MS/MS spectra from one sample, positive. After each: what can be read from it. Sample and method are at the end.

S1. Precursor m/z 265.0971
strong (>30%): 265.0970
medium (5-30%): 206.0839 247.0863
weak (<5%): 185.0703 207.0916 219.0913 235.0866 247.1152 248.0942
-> Likely Perlolyrine, OCc1ccc(-c2nccc3c2[nH]c2ccccc23)o1 (C16H12N2O2, [M+H]+). Eluted at 145 s.
Peak formulas, by exact mass: 265.0970 precursor | 247.0863 C16H11N2O+ | 235.0866 C15H11N2O+ | 219.0913 C15H11N2+ | 207.0916 C14H11N2+ | 206.0839 C14H10N2+•
Chance of each structure for C16H12N2O2 [M+H]+: Perlolyrine, OCc1ccc(-c2nccc3c2[nH]c2ccccc23)o1: 73% | other: 27%

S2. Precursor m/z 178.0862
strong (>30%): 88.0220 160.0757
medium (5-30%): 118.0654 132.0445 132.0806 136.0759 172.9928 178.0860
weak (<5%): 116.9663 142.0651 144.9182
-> Likely formula C10H11NO2 ([M+H]+, ion C10H12NO2+). Eluted at 101 s.
Peak formulas, by exact mass: 178.0860 precursor | 160.0757 C10H10NO+ | 136.0759 C8H10NO+ | 132.0806 C9H10N+ | 132.0445 C8H6NO+ | 118.0654 C8H8N+
Chance of each structure for C10H11NO2 [M+H]+: 3-(2-hydroxyethyl)-1,3-dihydroindol-2-one, O=C1Nc2ccccc2C1CCO: 9% | 3-hydroxy-1,3,4,5-tetrahydro-1-benzazepin-2-one, O=C1Nc2ccccc2CCC1O: 8% | 3a-Hydroxyfuroindoline, OC12CCOC1Nc1ccccc12: 4% | CC1c2ccccc2NC(=O)C1O (in silico): 3% | other: 76%

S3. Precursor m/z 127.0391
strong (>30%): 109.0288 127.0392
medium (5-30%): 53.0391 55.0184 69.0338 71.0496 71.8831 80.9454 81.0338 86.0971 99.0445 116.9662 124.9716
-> Precursor loses H2O to 109.0288, CO to 99.0445, CH2O2 to 81.0338, C2H2O3 to 53.0391. Low-mass fragments fit 109.0288 C6H5O2+, 99.0445 C5H7O2+, 81.0338 C5H5O+, 71.0496 C4H7O+, 69.0338 C4H5O+, 55.0184 C3H3O+, 53.0391 C4H5+. No confident formula. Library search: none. Eluted at 127 s.

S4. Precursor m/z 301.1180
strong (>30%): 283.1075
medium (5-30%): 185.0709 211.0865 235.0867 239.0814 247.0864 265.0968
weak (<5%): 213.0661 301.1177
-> Tentatively 3,4,5-trihydroxy-1-(9H-pyrido[3,4-b]indol-1-yl)pentan-1-one, O=C(CC(O)C(O)CO)c1nccc2c1[nH]c1ccccc12 (C16H16N2O4, [M+H]+). Likely class: Harmala alkaloids. Eluted at 104 s.
Peak formulas, by exact mass: 301.1177 precursor | 283.1075 C16H15N2O3+ | 265.0968 C16H13N2O2+ | 247.0864 C16H11N2O+ | 239.0814 C14H11N2O2+ | 235.0867 C15H11N2O+ | 213.0661 C12H9N2O2+ | 211.0865 C13H11N2O+ | 185.0709 C11H9N2O+
Chance of each structure for C16H16N2O4 [M+H]+: 3,4,5-trihydroxy-1-(9H-pyrido[3,4-b]indol-1-yl)pentan-1-one, O=C(CC(O)C(O)CO)c1nccc2c1[nH]c1ccccc12: 64% | 3,4,5-trihydroxy-2-(9H-pyrido[3,4-b]indol-1-yl)pentanal, O=CC(c1nccc2c1[nH]c1ccccc12)C(O)C(O)CO: 3% | other: 33%

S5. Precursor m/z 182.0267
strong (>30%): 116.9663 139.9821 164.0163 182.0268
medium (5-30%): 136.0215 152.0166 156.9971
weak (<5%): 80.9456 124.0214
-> Likely formula C8H7NO2S ([M+H]+, ion C8H8NO2S+). Eluted at 118 s.
Peak formulas, by exact mass: 182.0268 precursor | 164.0163 C8H6NOS+ | 152.0166 C7H6NOS+ | 136.0215 C7H6NS+
Chance of each structure for C8H7NO2S [M+H]+: OCc1ccc(-c2nccs2)o1 (in silico): 21% | other: 79%

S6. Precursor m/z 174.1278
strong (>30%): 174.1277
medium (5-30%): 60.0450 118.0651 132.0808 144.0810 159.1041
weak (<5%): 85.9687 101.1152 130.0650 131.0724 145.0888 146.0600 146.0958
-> Likely 2,2,4-Trimethyl-1,2-dihydroquinoline, CC1=CC(C)(C)Nc2ccccc21 (C12H15N, [M+H]+). Eluted at 148 s.
Peak formulas, by exact mass: 174.1277 precursor | 159.1041 C11H13N+• | 146.0958 C10H12N+ | 145.0888 C10H11N+• | 144.0810 C10H10N+ | 132.0808 C9H10N+ | 131.0724 C9H9N+• | 130.0650 C9H8N+ | 118.0651 C8H8N+
Chance of each structure for C12H15N [M+H]+: 2,2,4-Trimethyl-1,2-dihydroquinoline, CC1=CC(C)(C)Nc2ccccc21: 84% | other: 16%

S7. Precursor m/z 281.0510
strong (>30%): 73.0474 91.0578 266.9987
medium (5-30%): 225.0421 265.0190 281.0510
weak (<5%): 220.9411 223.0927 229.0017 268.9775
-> Likely siloxane background ion. Eluted at 113 s.

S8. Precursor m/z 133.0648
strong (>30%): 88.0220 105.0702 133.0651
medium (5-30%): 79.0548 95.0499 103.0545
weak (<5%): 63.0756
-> Composition C9H9O+; not identified further. Eluted at 134 s.
Peak formulas, by exact mass: 133.0651 precursor | 105.0702 C8H9+ | 103.0545 C8H7+ | 95.0499 C6H7O+ | 79.0548 C6H7+

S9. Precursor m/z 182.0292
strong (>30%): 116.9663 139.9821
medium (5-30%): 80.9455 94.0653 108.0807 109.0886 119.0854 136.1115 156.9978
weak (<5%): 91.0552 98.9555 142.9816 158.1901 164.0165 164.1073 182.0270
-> Likely inorganic or metal-containing ion. Eluted at 139 s.

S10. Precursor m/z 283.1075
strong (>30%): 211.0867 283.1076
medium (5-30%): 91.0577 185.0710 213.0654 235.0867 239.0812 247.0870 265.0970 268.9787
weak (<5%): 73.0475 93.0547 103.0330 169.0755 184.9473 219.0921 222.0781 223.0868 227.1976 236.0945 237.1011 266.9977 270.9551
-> Likely formula C16H14N2O3 ([M+H]+, ion C16H15N2O3+). Eluted at 104 s.
Peak formulas, by exact mass: 283.1076 precursor | 265.0970 C16H13N2O2+ | 247.0870 C16H11N2O+ | 239.0812 C14H11N2O2+ | 235.0867 C15H11N2O+ | 223.0868 C14H11N2O+ | 219.0921 C15H11N2+ | 213.0654 C12H9N2O2+ | 211.0867 C13H11N2O+ | 185.0710 C11H9N2O+ | 169.0755 C11H9N2+

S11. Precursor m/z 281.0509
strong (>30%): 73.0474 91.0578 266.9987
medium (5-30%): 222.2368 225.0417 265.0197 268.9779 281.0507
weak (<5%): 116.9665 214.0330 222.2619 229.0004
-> Likely siloxane background ion. Eluted at 139 s.

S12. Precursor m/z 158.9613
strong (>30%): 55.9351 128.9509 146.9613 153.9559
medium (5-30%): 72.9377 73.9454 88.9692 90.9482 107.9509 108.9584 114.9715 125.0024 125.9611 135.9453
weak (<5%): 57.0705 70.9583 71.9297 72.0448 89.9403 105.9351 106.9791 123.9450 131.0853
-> Likely inorganic or metal-containing ion. Eluted at 117 s.

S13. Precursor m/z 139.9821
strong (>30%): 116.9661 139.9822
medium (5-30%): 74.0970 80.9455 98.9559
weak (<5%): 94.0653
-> Likely inorganic or metal-containing ion. Eluted at 136 s.

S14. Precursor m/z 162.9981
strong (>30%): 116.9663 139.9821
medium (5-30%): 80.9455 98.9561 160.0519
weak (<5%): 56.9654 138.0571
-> Likely inorganic or metal-containing ion. Eluted at 140 s.

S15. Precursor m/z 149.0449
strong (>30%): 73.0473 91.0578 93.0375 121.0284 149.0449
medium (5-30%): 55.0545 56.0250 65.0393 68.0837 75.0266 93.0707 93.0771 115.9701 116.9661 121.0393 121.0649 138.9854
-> No confident formula. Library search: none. Eluted at 108 s.

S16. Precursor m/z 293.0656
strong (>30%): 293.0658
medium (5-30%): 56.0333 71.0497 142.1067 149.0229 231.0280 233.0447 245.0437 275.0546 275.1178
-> Ion formula probably C14H13O7+. Eluted at 147 s.
Peak formulas, by exact mass: 293.0658 precursor | 275.0546 C14H11O6+ | 233.0447 C12H9O5+ | 149.0229 C8H5O3+ | 71.0497 C4H7O+
Chance of each structure for C14H12O7 [M+H]+: CC(=O)CC(O)c1coc2cc(O)cc(C(=O)O)c2c1=O: 11% | CC1(O)C(=O)OC2COC(=O)c3cccc(c3)C(=O)OC21: 7% | COc1c2c(c(OC)c3c(=O)cc(C)oc13)C1OOC1O2: 6% | other: 76%

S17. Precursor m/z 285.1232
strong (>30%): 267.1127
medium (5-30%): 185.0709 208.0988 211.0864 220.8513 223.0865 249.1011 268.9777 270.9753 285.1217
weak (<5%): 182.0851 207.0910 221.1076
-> Tentatively Fusarindole D, O=C(CCC(O)CO)c1nccc2c1[nH]c1ccccc12 or a related isomer (C16H16N2O3, [M+H]+). Likely class: Harmala alkaloids. Eluted at 120 s.
Peak formulas, by exact mass: 285.1217 precursor | 267.1127 C16H15N2O2+ | 223.0865 C14H11N2O+ | 221.1076 C15H13N2+ | 211.0864 C13H11N2O+ | 185.0709 C11H9N2O+
Chance of each structure for C16H16N2O3 [M+H]+: Fusarindole D, O=C(CCC(O)CO)c1nccc2c1[nH]c1ccccc12: 31% | Fusarindole E, O=C(c1nccc2c1[nH]c1ccccc12)C(O)CCCO: 8% | CC(O)C(O)CC(=O)c1nccc2c1[nH]c1ccccc12 (in silico): 3% | other: 58%

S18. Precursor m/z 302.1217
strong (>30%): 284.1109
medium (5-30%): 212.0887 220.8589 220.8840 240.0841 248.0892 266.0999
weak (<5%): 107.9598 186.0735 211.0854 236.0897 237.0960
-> Composition C16H17N2O4+; not identified further. What was isolated is the M+1 isotope of that ion. Eluted at 115 s.

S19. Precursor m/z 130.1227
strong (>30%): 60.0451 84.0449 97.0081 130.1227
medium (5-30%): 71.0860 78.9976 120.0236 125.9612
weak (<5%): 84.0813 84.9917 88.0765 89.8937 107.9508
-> Likely formula C7H15NO ([M+H]+, ion C7H16NO+). Eluted at 115 s.

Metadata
Listed for the study as a whole: Botrytis cinerea, Bacillus subtilis
Acquired on: Q Exactive HF
Study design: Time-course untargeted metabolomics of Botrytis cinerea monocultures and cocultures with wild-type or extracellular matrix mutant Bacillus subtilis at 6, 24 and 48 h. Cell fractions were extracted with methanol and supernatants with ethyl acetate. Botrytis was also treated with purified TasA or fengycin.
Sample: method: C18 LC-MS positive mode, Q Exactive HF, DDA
Dataset: Botrytis-Bacillus - Interaction
